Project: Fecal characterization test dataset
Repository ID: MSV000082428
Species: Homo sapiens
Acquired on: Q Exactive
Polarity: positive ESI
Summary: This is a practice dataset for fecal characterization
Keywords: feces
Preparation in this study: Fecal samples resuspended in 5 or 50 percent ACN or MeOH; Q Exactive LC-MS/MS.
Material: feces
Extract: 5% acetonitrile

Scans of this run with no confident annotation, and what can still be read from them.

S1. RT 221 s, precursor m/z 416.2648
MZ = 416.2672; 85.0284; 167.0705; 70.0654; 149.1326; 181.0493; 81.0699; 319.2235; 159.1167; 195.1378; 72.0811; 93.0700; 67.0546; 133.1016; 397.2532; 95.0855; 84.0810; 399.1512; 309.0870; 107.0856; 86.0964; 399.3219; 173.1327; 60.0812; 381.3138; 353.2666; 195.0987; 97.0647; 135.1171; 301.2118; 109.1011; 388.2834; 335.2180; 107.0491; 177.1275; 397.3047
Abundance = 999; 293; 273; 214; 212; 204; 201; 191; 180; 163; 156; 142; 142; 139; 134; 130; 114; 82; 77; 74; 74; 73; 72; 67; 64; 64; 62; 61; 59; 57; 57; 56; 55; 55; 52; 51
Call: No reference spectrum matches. Candidate ion formulas, none certain: C21H38NO7+ (83% of fragment height). The first would be C21H37NO7 as [M+H]+. If C21H38NO7+: peaks explained: 195.1378 C12H19O2+, 181.0493 C9H9O4+, 177.1275 C12H17O+, 173.1327 C13H17+, 167.0705 C9H11O3+, 159.1167 C12H15+, 149.1326 C11H17+, 135.1171 C10H15+, 133.1016 C10H13+, 109.1011 C8H13+, 107.0856 C8H11+, 107.0491 C7H7O+, 97.0647 C6H9O+, 95.0855 C7H11+, 93.0700 C7H9+, 86.0964 C5H12N+, 85.0284 C4H5O2+, 84.0810 C5H10N+, 81.0699 C6H9+, 72.0811 C4H10N+, 70.0654 C4H8N+, 67.0546 C5H7+, 60.0812 C3H10N+.

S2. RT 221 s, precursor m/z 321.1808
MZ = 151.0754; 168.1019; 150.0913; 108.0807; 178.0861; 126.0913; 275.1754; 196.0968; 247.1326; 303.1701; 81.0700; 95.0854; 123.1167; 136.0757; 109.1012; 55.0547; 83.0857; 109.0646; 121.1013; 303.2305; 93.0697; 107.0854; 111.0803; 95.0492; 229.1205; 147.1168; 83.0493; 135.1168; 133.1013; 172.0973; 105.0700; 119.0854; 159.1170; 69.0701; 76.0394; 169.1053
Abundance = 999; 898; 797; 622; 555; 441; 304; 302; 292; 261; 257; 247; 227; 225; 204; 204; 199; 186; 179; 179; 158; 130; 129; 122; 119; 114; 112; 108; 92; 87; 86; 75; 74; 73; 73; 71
annotation = C9H11O2+; C9H14NO2+; C9H12NO+; C7H10N+; C10H12NO2+; C7H12NO+; C16H23N2O2+; C10H14NO3+; C15H19O3+; C17H23N2O3+; C6H9+; C7H11+; C9H15+; C8H10NO+; C8H13+; C4H7+; C6H11+; C7H9O+; C9H13+; -; C7H9+; C8H11+; C7H11O+; C6H7O+; -; C11H15+; C5H7O+; C10H15+; C10H13+; C8H14NO3+; C8H9+; C9H11+; C12H15+; C5H9+; C2H6NO2+; -
Call: C17H25N2O4+; most likely C17H24N2O4 as [M+H]+. No structure assigned. This scan alone may not settle the call.

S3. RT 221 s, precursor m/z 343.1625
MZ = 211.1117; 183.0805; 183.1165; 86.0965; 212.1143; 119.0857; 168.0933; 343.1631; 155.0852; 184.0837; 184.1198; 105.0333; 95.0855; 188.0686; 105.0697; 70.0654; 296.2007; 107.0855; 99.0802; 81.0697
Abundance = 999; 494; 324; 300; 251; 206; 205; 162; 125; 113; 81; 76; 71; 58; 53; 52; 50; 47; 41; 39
annotation = C15H15O+; C13H11O+; C14H15+; C5H12N+; -; C9H11+; C13H12+•; C17H24N2NaO4+ (precursor); C12H11+; -; -; C7H5O+; C7H11+; C9H11NNaO2+; C8H9+; C4H8N+; -; C8H11+; C6H11O+; -
Call: C17H24N2NaO4+; most likely C17H24N2O4 as [M+Na]+. No structure assigned. This ion alone may not settle the call.

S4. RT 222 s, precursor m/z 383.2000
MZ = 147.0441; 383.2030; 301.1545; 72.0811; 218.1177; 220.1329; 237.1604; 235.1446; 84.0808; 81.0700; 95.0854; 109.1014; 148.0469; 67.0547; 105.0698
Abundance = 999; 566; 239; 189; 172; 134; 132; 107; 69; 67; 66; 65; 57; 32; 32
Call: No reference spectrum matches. Candidate ion formulas, none certain: C19H31N2O4S+ (96% of fragment height). Fragments with one fitting formula: 109.1014 C8H13+, 95.0854 C7H11+, 84.0808 C5H10N+, 81.0700 C6H9+, 72.0811 C4H10N+.

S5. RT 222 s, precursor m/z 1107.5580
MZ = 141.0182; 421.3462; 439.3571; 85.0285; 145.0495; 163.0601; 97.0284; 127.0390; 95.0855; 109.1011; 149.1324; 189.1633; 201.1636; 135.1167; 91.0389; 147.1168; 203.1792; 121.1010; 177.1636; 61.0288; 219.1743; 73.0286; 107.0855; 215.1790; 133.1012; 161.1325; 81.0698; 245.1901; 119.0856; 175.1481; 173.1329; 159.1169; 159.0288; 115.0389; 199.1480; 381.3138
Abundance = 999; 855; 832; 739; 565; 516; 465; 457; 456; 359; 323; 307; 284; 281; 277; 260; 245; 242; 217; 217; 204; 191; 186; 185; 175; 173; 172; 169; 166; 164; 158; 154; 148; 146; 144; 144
annotation = C6H5O4+; C30H45O+; C30H47O2+; C4H5O2+; C6H9O4+; C6H11O5+; C5H5O2+; C6H7O3+; C7H11+; C8H13+; C11H17+; C14H21+; C15H21+; C10H15+; C3H7O3+; C11H15+; C15H23+; C9H13+; C13H21+; C2H5O2+; C15H23O+; C3H5O2+; C8H11+; C16H23+; C10H13+; C12H17+; C6H9+; C17H25O+; C9H11+; C13H19+; C13H17+; C12H15+; C6H7O5+; C5H7O3+; C15H19+; C27H41O+
Call: Tentatively CC1(C)CC2C3=CCC4C5(C)CCC(OC6OC(C(=O)O)C(O)C(O)C6OC6OC(CO)C(O)C(O)C6OC6OC(CO)C(O)C(O)C6O)C(C)(CO)C5CCC4(C)C3(C)CCC2(C)C(OC2OCC(O)C(O)C2O)C1O or a related isomer (C53H86O24, [M+H]+).
Chance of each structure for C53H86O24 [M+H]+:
  Soyasaponin A2, CC1(C)CC2C3=CCC4C5(C)CCC(OC6OC(C(=O)O)C(O)C(O)C6OC6OC(CO)C(O)C(O)C6O)C(C)(CO)C5CCC4(C)C3(C)CCC2(C)C(OC2OCC(O)C(OC3OC(CO)C(O)C(O)C3O)C2O)C1O: 0.30
  CC1(C)CC2C3=CCC4C5(C)CCC(OC6OC(C(=O)O)C(O)C(O)C6OC6OC(CO)C(O)C(O)C6O)C(C)(CO)C5CCC4(C)C3(C)CCC2(C)C(OC2OCC(O)C(O)C2OC2OC(CO)C(O)C(O)C2O)C1O: 0.12
  CC1(C)CC2C3=CCC4C5(C)CCC(OC6OC(C(=O)O)C(O)C(O)C6OC6OC(CO)C(O)C(O)C6OC6OC(CO)C(O)C(O)C6O)C(C)(CO)C5CCC4(C)C3(C)CCC2(C)C(OC2OCC(O)C(O)C2O)C1O: 0.06
  CC1(C)CC(O)C2(CO)C(O)CC3(C)C(=CCC4C5(C)CCC(OC6OC(C(=O)O)C(O)C(OC7OCC(O)C(O)C7OC7OC(CO)C(O)C(O)C7O)C6OC6OC(CO)C(O)C(O)C6O)C(C)(C)C5CCC43C)C2C1: 0.06
  something else: 0.46

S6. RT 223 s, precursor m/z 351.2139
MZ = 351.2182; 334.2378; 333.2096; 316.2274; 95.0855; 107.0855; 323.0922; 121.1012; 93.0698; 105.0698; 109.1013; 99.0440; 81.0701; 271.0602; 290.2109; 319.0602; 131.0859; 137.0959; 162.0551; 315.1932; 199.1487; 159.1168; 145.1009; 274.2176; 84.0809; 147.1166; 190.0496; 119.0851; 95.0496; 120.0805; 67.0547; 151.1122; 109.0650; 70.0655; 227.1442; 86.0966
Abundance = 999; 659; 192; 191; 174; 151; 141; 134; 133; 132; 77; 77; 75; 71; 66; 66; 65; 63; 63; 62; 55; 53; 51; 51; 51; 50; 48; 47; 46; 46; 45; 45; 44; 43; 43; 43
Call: Best ion formula, uncertain: C20H31O5+.

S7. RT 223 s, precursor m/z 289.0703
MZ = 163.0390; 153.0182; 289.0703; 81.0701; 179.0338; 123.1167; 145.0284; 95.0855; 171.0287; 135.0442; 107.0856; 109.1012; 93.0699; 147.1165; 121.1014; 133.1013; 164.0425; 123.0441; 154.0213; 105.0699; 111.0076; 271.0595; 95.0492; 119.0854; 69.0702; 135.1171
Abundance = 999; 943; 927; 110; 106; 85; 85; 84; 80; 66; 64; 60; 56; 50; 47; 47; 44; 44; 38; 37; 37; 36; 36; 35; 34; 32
annotation = C9H7O3+; C7H5O4+; C15H13O6+ (precursor); -; C9H7O4+; -; C9H5O2+; -; C7H7O5+; C8H7O2+; -; -; C7H9+; -; -; -; -; C7H7O2+; -; -; -; -; -; -; -; -
Call: Likely Eriodictyol, O=C1CC(c2ccc(O)c(O)c2)Oc2cc(O)cc(O)c21 or a close isomer (C15H12O6, [M+H]+). Class: Linear 1,3-diarylpropanoids.
Chance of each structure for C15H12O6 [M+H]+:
  Eriodictyol, O=C1CC(c2ccc(O)c(O)c2)Oc2cc(O)cc(O)c21: 0.45
  2',3,4,4',6'-pentahydroxychalcone, O=C(C=Cc1ccc(O)c(O)c1)c1c(O)cc(O)cc1O: 0.22
  something else: 0.33

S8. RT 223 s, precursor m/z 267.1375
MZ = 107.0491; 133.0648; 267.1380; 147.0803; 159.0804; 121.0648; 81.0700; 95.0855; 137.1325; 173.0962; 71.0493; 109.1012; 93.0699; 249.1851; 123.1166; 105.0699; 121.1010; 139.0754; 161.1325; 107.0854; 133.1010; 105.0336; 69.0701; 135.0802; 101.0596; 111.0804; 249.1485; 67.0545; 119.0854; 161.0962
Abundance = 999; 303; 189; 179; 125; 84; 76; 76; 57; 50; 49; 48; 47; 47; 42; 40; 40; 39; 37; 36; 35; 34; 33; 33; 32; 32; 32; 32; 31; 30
annotation = C7H7O+; C9H9O+; C18H19O2+ (precursor); C10H11O+; C11H11O+; C8H9O+; C6H9+; C7H11+; -; C12H13O+; C4H7O+; C8H13+; C7H9+; -; -; -; -; -; -; -; -; -; -; -; -; -; -; -; -; -
Call: C18H19O2+; most likely C18H18O2 as [M+H]+. No structure assigned.
Chance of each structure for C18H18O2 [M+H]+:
  4b,5,6,10b,11,12-hexahydrochrysene-2,8-diol, Oc1ccc2c(c1)CCC1c3ccc(O)cc3CCC21: 0.08
  Oc1ccc2c(c1)CCC1(C2)Cc2ccc(O)cc2C1: 0.05
  Oc1ccc2c(c1)CC1(CC2)Cc2ccc(O)cc2C1: 0.04
  something else: 0.83

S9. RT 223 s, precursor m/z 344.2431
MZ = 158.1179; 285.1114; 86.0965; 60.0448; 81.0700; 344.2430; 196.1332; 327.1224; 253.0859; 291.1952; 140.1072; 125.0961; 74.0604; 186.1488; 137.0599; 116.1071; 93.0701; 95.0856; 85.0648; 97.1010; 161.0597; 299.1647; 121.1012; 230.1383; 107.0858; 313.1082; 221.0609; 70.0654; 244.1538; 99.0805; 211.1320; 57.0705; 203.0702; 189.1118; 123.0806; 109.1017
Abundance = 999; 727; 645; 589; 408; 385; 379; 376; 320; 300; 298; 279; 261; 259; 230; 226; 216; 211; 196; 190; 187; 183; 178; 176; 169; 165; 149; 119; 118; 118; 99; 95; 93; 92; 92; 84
annotation = C8H16NO2+; -; C5H12N+; C2H6NO+; C6H9+; C18H34NO5+ (precursor); C11H18NO2+; -; -; C18H27O3+; C8H14NO+; C8H13O+; C3H8NO+; C10H20NO2+; C8H9O2+; C6H14NO+; C7H9+; C7H11+; C5H9O+; C7H13+; C10H9O2+; -; C9H13+; C11H20NO4+; C8H11+; -; -; C4H8N+; C12H22NO4+; C6H11O+; C12H19O3+; C4H9+; -; C9H17O4+; C8H11O+; C8H13+
Call: Best ion formula, uncertain: C18H34NO5+. This scan alone may not settle the call.

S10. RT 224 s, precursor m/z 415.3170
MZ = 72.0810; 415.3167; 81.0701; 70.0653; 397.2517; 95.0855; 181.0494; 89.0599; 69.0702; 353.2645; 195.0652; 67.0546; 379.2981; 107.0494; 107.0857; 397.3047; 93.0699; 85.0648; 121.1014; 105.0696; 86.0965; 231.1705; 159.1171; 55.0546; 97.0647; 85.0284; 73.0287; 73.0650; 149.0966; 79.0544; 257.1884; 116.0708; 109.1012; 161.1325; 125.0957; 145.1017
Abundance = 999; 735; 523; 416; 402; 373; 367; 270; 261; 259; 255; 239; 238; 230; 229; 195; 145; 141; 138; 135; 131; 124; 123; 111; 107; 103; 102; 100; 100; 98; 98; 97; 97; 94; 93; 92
annotation = C4H10N+; C22H43N2O5+ (precursor); C6H9+; C4H8N+; -; C7H11+; C9H9O4+; -; C5H9+; -; C10H11O4+; C5H7+; -; C7H7O+; C8H11+; C22H41N2O4+; C7H9+; C5H9O+; C9H13+; C8H9+; C5H12N+; C11H23N2O3+; C12H15+; C4H7+; C6H9O+; C4H5O2+; C3H5O2+; C4H9O+; C10H13O+; C6H7+; -; C5H10NO2+; C8H13+; C12H17+; C8H13O+; C11H13+
Call: C22H43N2O5+; most likely C22H42N2O5 as [M+H]+. No structure assigned. This scan alone may not settle the call.

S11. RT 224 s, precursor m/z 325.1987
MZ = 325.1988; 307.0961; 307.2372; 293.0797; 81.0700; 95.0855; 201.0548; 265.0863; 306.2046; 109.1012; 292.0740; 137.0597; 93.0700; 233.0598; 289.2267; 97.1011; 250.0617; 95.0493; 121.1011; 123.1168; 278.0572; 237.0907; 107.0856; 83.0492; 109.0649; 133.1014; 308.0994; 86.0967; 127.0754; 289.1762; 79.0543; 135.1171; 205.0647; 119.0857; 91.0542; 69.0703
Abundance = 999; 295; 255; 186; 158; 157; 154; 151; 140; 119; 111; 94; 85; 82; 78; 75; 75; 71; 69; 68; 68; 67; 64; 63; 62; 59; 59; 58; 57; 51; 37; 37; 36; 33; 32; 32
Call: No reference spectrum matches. No confident formula. Fragments with one fitting formula: 135.1171 C10H15+, 133.1014 C10H13+, 127.0754 C7H11O2+, 123.1168 C9H15+, 121.1011 C9H13+, 119.0857 C9H11+, 109.1012 C8H13+, 109.0649 C7H9O+, 107.0856 C8H11+, 97.1011 C7H13+, 95.0855 C7H11+, 95.0493 C6H7O+, 93.0700 C7H9+, 91.0542 C7H7+, 86.0967 C5H12N+, 83.0492 C5H7O+, 81.0700 C6H9+, 79.0543 C6H7+, 69.0703 C5H9+. Often a marker: 86.0967 (leucine or isoleucine immonium); isomers are possible.

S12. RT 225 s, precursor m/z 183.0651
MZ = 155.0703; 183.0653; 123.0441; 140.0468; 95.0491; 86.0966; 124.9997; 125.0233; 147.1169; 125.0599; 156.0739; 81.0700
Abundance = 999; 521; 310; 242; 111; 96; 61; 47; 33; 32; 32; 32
annotation = C8H11O3+; C9H11O4+ (precursor); C7H7O2+; C7H8O3+•; C6H7O+; -; -; C6H5O3+; -; -; -; -
Call: [M+H]+ of C9H10O4; best candidate, uncertain: Syringaldehyde, COc1cc(C=O)cc(OC)c1O. Class: Phenols.
Chance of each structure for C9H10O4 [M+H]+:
  Syringaldehyde, COc1cc(C=O)cc(OC)c1O: 0.69
  something else: 0.31

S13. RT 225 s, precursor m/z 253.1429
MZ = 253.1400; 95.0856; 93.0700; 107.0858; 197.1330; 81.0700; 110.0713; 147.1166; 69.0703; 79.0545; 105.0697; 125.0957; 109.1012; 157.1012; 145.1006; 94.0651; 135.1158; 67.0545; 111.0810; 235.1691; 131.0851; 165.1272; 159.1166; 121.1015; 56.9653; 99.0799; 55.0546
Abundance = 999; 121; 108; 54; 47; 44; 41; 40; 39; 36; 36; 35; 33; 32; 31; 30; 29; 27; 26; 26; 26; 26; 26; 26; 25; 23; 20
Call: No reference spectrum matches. Candidate ion formulas, none certain: C14H21O4+ (77% of fragment height). The first would be C14H20O4 as [M+H]+. If C14H21O4+: peaks explained: 165.1272 C11H17O+, 159.1166 C12H15+, 157.1012 C12H13+, 147.1166 C11H15+, 145.1006 C11H13+, 131.0851 C10H11+, 125.0957 C8H13O+, 121.1015 C9H13+, 111.0810 C7H11O+, 109.1012 C8H13+, 107.0858 C8H11+, 105.0697 C8H9+, 99.0799 C6H11O+, 95.0856 C7H11+, 93.0700 C7H9+, 81.0700 C6H9+, 79.0545 C6H7+, 69.0703 C5H9+, 67.0545 C5H7+, 55.0546 C4H7+. Precursor loses C5H8O4 to 121.1015, C6H10O4 to 107.0858.

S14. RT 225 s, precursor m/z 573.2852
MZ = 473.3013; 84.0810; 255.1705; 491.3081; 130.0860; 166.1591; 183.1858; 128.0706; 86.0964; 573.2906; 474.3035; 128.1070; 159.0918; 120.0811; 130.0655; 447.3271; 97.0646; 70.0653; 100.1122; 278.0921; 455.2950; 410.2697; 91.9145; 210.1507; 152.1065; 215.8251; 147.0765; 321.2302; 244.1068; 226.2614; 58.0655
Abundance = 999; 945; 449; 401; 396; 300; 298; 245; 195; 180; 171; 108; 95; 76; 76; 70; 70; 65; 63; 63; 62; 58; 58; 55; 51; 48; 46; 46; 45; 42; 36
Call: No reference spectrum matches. No confident formula. Fragments with one fitting formula: 166.1591 C11H20N+, 159.0918 C10H11N2+, 130.0860 C6H12NO2+, 130.0655 C9H8N+, 128.1070 C7H14NO+, 128.0706 C6H10NO2+, 120.0811 C8H10N+, 100.1122 C6H14N+, 97.0646 C6H9O+, 86.0964 C5H12N+, 84.0810 C5H10N+, 70.0653 C4H8N+. Often a marker: 86.0964 (leucine or isoleucine immonium), 84.0810 (lysine or pipecolate immonium); isomers are possible.

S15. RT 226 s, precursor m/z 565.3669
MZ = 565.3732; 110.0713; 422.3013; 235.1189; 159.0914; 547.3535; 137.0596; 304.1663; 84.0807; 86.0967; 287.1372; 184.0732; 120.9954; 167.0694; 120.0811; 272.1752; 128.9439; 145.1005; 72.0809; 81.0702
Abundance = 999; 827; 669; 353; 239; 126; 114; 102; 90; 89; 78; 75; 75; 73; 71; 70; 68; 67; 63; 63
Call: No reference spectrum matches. No confident formula. Fragments with one fitting formula: 159.0914 C10H11N2+, 145.1005 C11H13+, 120.0811 C8H10N+, 110.0713 C5H8N3+, 86.0967 C5H12N+, 84.0807 C5H10N+, 81.0702 C6H9+, 72.0809 C4H10N+. Often a marker: 159.0914 (tryptophan immonium), 110.0713 (histidine immonium); isomers are possible.

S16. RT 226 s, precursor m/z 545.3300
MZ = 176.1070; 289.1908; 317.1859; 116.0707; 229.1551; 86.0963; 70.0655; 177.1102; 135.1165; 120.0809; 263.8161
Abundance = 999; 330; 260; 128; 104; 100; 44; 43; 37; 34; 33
annotation = C11H14NO+; C17H25N2O2+; C18H25N2O3+; C5H10NO2+; C11H21N2O3+; C5H12N+; C4H8N+; -; -; -; -
Call: C29H45N4O6+; most likely C29H44N4O6 as [M+H]+. No structure assigned.
